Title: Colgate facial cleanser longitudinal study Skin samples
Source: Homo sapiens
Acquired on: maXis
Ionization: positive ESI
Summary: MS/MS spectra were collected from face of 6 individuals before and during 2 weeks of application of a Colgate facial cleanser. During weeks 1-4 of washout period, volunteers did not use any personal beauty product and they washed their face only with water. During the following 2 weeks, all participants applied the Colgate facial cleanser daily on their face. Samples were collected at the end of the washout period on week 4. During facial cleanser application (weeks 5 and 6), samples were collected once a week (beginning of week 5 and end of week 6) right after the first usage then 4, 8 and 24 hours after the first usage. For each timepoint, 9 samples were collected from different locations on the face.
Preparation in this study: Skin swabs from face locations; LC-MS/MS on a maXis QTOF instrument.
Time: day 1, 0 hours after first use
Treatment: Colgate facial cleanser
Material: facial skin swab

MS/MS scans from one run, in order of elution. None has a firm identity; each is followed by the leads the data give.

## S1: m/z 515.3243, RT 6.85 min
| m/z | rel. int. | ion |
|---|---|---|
| 89.0586 | 32 |  |
| 93.0695 | 31 |  |
| 123.1151 | 34 |  |
| 133.0844 | 127 | C6H13O3+ |
| 134.0896 | 45 |  |
| 177.1118 | 55 | C8H17O4+ |
| 227.1772 | 32 |  |
| 239.1500 | 186 | C10H23O6+ |
| 240.1516 | 33 |  |
| 285.2798 | 36 |  |
| 435.3671 | 999 | C24H51O6+ |
| 436.3713 | 222 |  |
| 437.3776 | 43 |  |
| 513.3635 | 66 |  |
Call: Tentatively CCCCCCCCCCCCCCOCCOCCOCCOCCOCCOS(=O)(=O)O or a related isomer (C24H50O9S, [M+H]+). Class: Organic sulfuric acids and derivatives. (p = 0.59).
Ranked candidates for C24H50O9S [M+H]+: CCCCCCCCCCCCCCOCCOCCOCCOCCOCCOS(=O)(=O)O 0.59 | not listed 0.41

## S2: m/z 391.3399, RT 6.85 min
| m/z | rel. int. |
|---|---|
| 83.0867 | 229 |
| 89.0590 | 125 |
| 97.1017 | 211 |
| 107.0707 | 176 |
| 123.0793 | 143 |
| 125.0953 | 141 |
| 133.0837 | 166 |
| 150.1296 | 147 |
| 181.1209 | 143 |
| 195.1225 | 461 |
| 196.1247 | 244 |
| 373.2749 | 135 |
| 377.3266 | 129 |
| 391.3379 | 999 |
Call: Best ion formula, uncertain: C22H47O5+. A better scan would help confirm this.

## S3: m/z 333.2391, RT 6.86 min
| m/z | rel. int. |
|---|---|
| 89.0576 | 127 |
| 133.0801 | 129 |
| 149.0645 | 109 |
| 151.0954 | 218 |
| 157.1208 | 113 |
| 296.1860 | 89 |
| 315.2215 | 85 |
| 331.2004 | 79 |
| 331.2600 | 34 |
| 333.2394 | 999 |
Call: Best ion formula, uncertain: C16H33N2O5+. A better scan would help confirm this.

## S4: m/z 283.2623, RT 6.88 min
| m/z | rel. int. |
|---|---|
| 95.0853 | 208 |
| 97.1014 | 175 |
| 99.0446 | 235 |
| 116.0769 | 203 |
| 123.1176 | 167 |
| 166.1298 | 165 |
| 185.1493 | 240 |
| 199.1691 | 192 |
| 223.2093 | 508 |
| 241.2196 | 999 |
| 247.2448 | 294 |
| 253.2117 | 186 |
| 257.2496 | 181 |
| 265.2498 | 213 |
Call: Ion C18H35O2+, likely [M+H]+ of C18H34O2; structure open. Much of the strong signal is not assigned to this ion.

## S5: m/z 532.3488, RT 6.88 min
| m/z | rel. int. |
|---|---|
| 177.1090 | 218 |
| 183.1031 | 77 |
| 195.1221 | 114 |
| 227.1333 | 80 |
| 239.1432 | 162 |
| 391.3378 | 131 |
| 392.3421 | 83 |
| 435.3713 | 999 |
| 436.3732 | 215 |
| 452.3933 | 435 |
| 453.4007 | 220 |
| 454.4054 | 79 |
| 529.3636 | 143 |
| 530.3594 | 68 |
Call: Best ion formula, uncertain: C24H54NO9S+. Another ion of the same compound would help confirm this.

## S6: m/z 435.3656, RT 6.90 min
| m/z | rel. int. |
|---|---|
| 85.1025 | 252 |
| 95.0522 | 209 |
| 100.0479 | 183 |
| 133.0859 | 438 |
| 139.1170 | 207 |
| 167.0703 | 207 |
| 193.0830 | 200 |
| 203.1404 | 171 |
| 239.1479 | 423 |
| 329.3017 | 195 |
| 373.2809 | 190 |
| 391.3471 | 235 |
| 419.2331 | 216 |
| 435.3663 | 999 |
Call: Best ion formula, uncertain: C24H51O6+. A better scan would help confirm this. Much of the strong signal is not assigned to this ion.

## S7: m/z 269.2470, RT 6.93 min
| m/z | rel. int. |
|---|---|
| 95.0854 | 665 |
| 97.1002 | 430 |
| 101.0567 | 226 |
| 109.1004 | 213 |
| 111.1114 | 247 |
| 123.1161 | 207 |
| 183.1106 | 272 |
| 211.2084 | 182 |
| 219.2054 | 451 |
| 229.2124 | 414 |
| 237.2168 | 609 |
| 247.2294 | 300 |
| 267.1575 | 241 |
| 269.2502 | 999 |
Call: Low-mass fragments fit 97.1002 C7H13+, 95.0854 C7H11+.

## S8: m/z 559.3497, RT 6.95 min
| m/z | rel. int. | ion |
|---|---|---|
| 89.0595 | 67 | C4H9O2+ |
| 133.0863 | 193 | C6H13O3+ |
| 177.1120 | 109 | C8H17O4+ |
| 195.1228 | 42 | C8H19O5+ |
| 221.1396 | 30 |  |
| 283.1730 | 127 |  |
| 284.1805 | 41 |  |
| 285.2803 | 59 | C18H37O2+ |
| 329.3064 | 29 |  |
| 439.3315 | 59 |  |
| 479.3923 | 999 | C26H55O7+ |
| 480.3965 | 298 |  |
| 481.4020 | 49 |  |
| 559.3524 | 77 | C26H55O10S+ (precursor) |
Call: Tentatively CCCCCCCCCCCCCCOCCOCCOCCOCCOCCOCCOS(=O)(=O)O or a related isomer (C26H54O10S, [M+H]+). (p = 0.50).
Ranked candidates for C26H54O10S [M+H]+: CCCCCCCCCCCCCCOCCOCCOCCOCCOCCOCCOS(=O)(=O)O 0.50 | not listed 0.50

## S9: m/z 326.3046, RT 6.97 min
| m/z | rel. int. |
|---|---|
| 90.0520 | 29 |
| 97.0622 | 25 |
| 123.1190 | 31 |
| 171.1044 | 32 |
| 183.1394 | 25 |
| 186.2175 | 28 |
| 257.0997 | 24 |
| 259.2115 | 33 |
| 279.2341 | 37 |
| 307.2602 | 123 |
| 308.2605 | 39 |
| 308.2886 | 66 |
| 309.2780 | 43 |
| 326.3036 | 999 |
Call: Composition C20H40NO2+; not identified further.

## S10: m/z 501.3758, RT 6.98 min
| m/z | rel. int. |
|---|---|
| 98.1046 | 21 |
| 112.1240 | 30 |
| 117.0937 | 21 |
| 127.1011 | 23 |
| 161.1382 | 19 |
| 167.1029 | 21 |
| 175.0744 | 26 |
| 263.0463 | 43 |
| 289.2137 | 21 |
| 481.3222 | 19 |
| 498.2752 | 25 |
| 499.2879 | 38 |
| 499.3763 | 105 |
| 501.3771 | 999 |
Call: Best ion formula, uncertain: C26H54NaO7+. Another ion of the same compound would help confirm this.

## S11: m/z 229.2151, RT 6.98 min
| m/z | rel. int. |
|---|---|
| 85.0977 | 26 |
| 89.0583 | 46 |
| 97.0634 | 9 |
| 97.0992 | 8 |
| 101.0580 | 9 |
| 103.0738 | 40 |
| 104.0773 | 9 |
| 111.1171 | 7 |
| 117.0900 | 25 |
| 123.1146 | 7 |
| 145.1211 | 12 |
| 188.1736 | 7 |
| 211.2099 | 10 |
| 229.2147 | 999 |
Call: Composition C14H29O2+; not identified further. A better scan would help confirm this.

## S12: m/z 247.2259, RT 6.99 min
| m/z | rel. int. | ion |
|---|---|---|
| 95.0843 | 191 | C7H11+ |
| 99.0477 | 205 |  |
| 101.0568 | 51 |  |
| 124.0854 | 590 |  |
| 187.1627 | 51 |  |
| 207.0626 | 167 |  |
| 229.2145 | 999 | C14H29O2+ |
| 230.2292 | 222 |  |
| 247.2254 | 379 | C14H31O3+ (precursor) |
Call: Best ion formula, uncertain: C14H31O3+. A better scan would help confirm this. (p = 0.87)

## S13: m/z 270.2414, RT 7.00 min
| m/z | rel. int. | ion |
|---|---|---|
| 89.0594 | 44 |  |
| 95.0856 | 39 |  |
| 97.0999 | 34 |  |
| 103.0785 | 20 |  |
| 111.1162 | 50 | C8H15+ |
| 193.1936 | 20 |  |
| 211.2051 | 499 | C14H27O+ |
| 212.2066 | 129 |  |
| 229.2156 | 999 | C14H29O2+ |
| 230.2196 | 173 |  |
| 247.2267 | 199 |  |
| 248.2286 | 75 |  |
Call: Best ion formula, uncertain: C16H32NO2+. (p = 0.84)

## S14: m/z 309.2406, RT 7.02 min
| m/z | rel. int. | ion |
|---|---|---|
| 95.0836 | 76 |  |
| 99.0802 | 51 | C6H11O+ |
| 113.0982 | 40 |  |
| 139.1069 | 37 |  |
| 151.1125 | 50 | C10H15O+ |
| 179.1458 | 115 |  |
| 180.1514 | 34 |  |
| 203.1263 | 57 |  |
| 231.2166 | 45 |  |
| 249.2211 | 49 | C17H29O+ |
| 277.2151 | 999 | C18H29O2+ |
| 278.2200 | 115 |  |
| 307.2190 | 44 |  |
| 309.2402 | 333 | C19H33O3+ (precursor) |
Call: Ion C19H33O3+, likely [M+H]+ of C19H32O3; structure open. A better scan would help confirm this. (p = 0.77)

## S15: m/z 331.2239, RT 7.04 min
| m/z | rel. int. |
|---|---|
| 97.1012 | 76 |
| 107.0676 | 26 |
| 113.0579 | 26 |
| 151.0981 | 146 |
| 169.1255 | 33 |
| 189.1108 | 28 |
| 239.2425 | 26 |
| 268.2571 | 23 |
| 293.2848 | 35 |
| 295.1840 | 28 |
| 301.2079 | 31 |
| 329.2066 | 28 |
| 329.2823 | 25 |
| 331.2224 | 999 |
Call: Best ion formula, uncertain: C19H32NaO3+. Another ion of the same compound would help confirm this.

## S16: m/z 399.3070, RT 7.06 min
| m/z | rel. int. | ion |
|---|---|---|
| 85.1022 | 5 |  |
| 107.0696 | 193 | C4H11O3+ |
| 187.0243 | 41 |  |
| 296.2915 | 6 |  |
| 317.3038 | 27 | C19H41O3+ |
| 318.3067 | 17 |  |
| 399.3054 | 999 | C21H44NaO5+ (precursor) |
Call: Ion C21H44NaO5+, likely [M+Na]+ of C21H44O5; structure open. Another ion of the same compound would help confirm this. (p = 0.89)

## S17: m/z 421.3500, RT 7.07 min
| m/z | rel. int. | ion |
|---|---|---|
| 83.0825 | 67 |  |
| 97.0626 | 66 |  |
| 114.1348 | 75 |  |
| 133.0868 | 230 |  |
| 137.1270 | 82 |  |
| 177.1126 | 83 |  |
| 239.1461 | 329 |  |
| 261.1602 | 85 |  |
| 316.0684 | 74 |  |
| 339.2861 | 999 | C21H39O3+ |
| 340.2898 | 256 |  |
| 341.2914 | 126 |  |
| 419.2748 | 94 |  |
| 421.3530 | 700 | C23H49O6+ (precursor) |
Call: Ion C23H49O6+, likely [M+H]+ of C23H48O6; structure open. A better scan would help confirm this. (p = 0.79).
Ranked candidates for C23H48O6 [M+H]+: 2-[2-[2-[2-(2-tridecoxyethoxy)ethoxy]ethoxy]ethoxy]ethanol, CCCCCCCCCCCCCOCCOCCOCCOCCOCCO 0.30 | CCCCCCCOCCOCCOCCOCCOCCOCCCCCC 0.08 | CCCCCCCCOCCOCCOCCOCCOCCOCCCCC 0.08 | CCC(CCCCCCOCCOCCOCCOCCOCCO)CC(C)C 0.04 | CCCCCCCC(CCCCC)OCCOCCOCCOCCOCCO 0.04 | not listed 0.46

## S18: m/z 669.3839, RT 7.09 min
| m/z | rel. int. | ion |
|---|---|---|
| 167.0719 | 56 |  |
| 170.1035 | 55 |  |
| 178.1322 | 49 |  |
| 230.1341 | 47 |  |
| 243.1662 | 52 |  |
| 275.1808 | 47 |  |
| 347.2580 | 85 |  |
| 589.4295 | 999 | C30H62NaO9+ |
| 590.4296 | 249 |  |
| 591.4320 | 140 |  |
| 633.4343 | 67 |  |
| 667.4440 | 58 |  |
| 667.4923 | 45 |  |
| 669.3929 | 47 |  |
Call: Tentatively CCCCCCCCCCCCCCOCCOCCOCCOCCOCCOCCOCCOCCOS(=O)(=O)O or a related isomer (C30H62O12S, [M+Na]+). A better scan would help confirm this. (p = 0.56).
Ranked candidates for C30H62O12S [M+Na]+: CCCCCCCCCCCCCCOCCOCCOCCOCCOCCOCCOCCOCCOS(=O)(=O)O 0.56 | not listed 0.44

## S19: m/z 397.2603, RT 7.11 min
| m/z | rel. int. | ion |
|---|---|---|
| 85.1027 | 56 |  |
| 89.0578 | 48 |  |
| 91.0556 | 30 |  |
| 107.0692 | 999 | C4H11O3+ |
| 108.0739 | 43 |  |
| 145.1080 | 31 |  |
| 187.0262 | 201 | C4H11O6S+ |
| 189.0330 | 31 |  |
| 227.1288 | 36 |  |
| 227.1847 | 33 |  |
| 317.3032 | 204 | C19H41O3+ |
| 377.2572 | 33 |  |
| 395.3278 | 48 |  |
| 395.3635 | 57 |  |
Call: Best ion formula, uncertain: C19H41O6S+. A better scan would help confirm this. (p = 0.80).
Ranked candidates for C19H40O6S [M+H]+: CCCCCCCCCCCC(CCS(=O)(=O)O)COCCOCCO 0.11 | not listed 0.89

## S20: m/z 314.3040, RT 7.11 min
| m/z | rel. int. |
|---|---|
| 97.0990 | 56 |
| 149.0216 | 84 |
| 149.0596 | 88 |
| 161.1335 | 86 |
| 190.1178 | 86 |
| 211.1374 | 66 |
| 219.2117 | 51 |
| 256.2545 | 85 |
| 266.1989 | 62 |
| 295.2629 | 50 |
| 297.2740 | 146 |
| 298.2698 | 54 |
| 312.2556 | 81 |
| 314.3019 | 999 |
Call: Best ion formula, uncertain: C19H40NO2+.

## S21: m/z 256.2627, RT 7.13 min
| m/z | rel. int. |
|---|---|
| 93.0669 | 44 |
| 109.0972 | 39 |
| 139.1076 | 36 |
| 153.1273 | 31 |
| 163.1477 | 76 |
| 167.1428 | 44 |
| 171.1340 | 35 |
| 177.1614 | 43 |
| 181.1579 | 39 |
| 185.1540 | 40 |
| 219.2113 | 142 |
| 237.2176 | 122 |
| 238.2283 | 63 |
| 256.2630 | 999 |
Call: Best ion formula, uncertain: C16H34NO+.

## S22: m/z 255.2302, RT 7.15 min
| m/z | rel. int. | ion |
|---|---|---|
| 95.0857 | 142 | C7H11+ |
| 97.1023 | 125 | C7H13+ |
| 109.0996 | 99 |  |
| 111.1166 | 109 | C8H15+ |
| 121.1016 | 138 | C9H13+ |
| 143.1093 | 95 |  |
| 153.1253 | 137 |  |
| 157.1202 | 119 |  |
| 167.1418 | 202 | C11H19O+ |
| 171.1340 | 102 |  |
| 181.1575 | 119 | C12H21O+ |
| 219.2084 | 493 |  |
| 237.2208 | 999 | C16H29O+ |
| 255.2313 | 471 | C16H31O2+ (precursor) |
Call: Composition C16H31O2+; not identified further. A better scan would help confirm this. (p = 0.98).
Ranked candidates for C16H30O2 [M+H]+: 5-hexadecanolide, CCCCCCCCCCCC1CCCC(=O)O1 0.12 | 5-Dodecyldihydro-2(3H)-furanone, CCCCCCCCCCCCC1CCC(=O)O1 0.04 | not listed 0.84

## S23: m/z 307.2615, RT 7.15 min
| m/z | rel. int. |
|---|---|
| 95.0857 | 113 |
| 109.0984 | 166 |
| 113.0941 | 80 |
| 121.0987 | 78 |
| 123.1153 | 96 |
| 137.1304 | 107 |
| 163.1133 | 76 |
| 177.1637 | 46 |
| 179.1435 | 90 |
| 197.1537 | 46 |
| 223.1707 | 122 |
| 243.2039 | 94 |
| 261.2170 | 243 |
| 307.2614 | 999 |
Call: Composition C20H35O2+; not identified further.

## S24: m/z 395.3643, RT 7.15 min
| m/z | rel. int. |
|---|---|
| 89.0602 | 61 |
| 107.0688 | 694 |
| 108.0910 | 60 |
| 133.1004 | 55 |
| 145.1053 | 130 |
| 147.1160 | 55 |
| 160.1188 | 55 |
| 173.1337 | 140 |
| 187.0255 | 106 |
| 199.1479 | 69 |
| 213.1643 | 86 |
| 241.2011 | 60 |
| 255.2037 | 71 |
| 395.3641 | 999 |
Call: Best ion formula, uncertain: C29H47+. A better scan would help confirm this.

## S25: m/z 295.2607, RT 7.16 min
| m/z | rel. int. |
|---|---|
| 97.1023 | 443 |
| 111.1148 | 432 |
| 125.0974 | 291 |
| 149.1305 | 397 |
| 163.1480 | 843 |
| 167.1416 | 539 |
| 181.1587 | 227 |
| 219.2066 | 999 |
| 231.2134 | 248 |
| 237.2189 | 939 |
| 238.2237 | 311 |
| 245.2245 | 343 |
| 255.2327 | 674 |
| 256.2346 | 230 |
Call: Best ion formula, uncertain: C19H35O2+. A better scan would help confirm this. Much of the strong signal is not assigned to this ion.

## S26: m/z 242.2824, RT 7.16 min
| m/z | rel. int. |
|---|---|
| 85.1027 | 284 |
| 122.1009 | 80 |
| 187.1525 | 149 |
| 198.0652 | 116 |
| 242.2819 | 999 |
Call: Composition C16H36N+; not identified further. A better scan would help confirm this.

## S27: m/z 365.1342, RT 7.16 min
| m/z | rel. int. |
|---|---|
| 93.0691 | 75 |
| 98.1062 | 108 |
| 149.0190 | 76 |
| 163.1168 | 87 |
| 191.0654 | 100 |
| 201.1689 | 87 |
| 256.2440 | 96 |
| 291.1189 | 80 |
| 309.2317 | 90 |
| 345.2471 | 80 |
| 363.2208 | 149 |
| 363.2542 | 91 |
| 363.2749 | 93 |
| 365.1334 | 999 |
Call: Best ion formula, uncertain: C20H22NaO5+. Another ion of the same compound would help confirm this.

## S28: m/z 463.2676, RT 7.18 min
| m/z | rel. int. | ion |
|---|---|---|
| 244.1604 | 21 |  |
| 383.3113 | 999 | C21H44NaO4+ |
| 384.3139 | 170 |  |
| 385.3150 | 21 |  |
| 461.3168 | 24 |  |
| 463.2692 | 211 | C21H44NaO7S+ (precursor) |
Call: Tentatively 2-[2-(2-pentadecoxyethoxy)ethoxy]ethyl hydrogen sulfate, CCCCCCCCCCCCCCCOCCOCCOCCOS(=O)(=O)O or a related isomer (C21H44O7S, [M+Na]+). A better scan would help confirm this. (p = 0.65).
Ranked candidates for C21H44O7S [M+Na]+: 2-[2-(2-pentadecoxyethoxy)ethoxy]ethyl hydrogen sulfate, CCCCCCCCCCCCCCCOCCOCCOCCOS(=O)(=O)O 0.65 | not listed 0.35

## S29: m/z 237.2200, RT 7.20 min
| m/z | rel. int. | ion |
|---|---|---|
| 95.0845 | 90 | C7H11+ |
| 97.0986 | 45 |  |
| 98.0691 | 38 |  |
| 99.0799 | 26 | C6H11O+ |
| 109.0964 | 33 |  |
| 111.1153 | 44 |  |
| 115.1077 | 41 |  |
| 127.1157 | 33 |  |
| 135.1170 | 31 | C10H15+ |
| 177.0840 | 28 |  |
| 181.1630 | 44 |  |
| 219.2108 | 323 | C16H27+ |
| 220.2101 | 29 |  |
| 237.2206 | 999 | C16H29O+ (precursor) |
Call: Ion C16H29O+, likely [M+H]+ of C16H28O; structure open. (p = 0.72).
Ranked candidates for C16H30O2 [M+H-H2O]+: 5-Dodecyldihydro-2(3H)-furanone, CCCCCCCCCCCCC1CCC(=O)O1 0.08 | not listed 0.92
